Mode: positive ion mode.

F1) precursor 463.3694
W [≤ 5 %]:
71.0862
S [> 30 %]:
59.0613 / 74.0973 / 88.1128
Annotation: Candidate ion formulas, none certain: C31H47N2O+ (86% of fragment height). Top candidate: [M+H]+ of C31H46N2O. If C31H47N2O+: fragment formulas: 88.1128 C5H14N+, 74.0973 C4H12N+, 71.0862 C5H11+, 59.0613 C2H7N2+. tR 1139 s.

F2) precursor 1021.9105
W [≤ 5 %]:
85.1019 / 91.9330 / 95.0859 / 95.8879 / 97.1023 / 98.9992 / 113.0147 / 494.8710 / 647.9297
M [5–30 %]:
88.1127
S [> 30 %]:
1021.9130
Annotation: Composition C65H122NaO6+; not identified further. This ion alone may not settle the call. tR 1086 s.

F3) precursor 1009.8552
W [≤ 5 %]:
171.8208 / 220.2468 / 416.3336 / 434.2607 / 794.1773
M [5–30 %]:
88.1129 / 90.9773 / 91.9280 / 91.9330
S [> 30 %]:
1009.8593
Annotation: Tentative composition C63H118KO6+. This ion alone may not settle the call. tR 1072 s.

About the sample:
Source: Homo sapiens
Mass spectrometer: Q-Exactive
Preparation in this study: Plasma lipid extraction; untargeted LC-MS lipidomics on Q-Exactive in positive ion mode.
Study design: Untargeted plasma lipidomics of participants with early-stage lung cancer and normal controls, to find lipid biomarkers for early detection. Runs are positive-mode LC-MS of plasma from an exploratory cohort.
Clinical group: normal control
Material: plasma
Method: positive mode LC-MS, Q-Exactive
Title: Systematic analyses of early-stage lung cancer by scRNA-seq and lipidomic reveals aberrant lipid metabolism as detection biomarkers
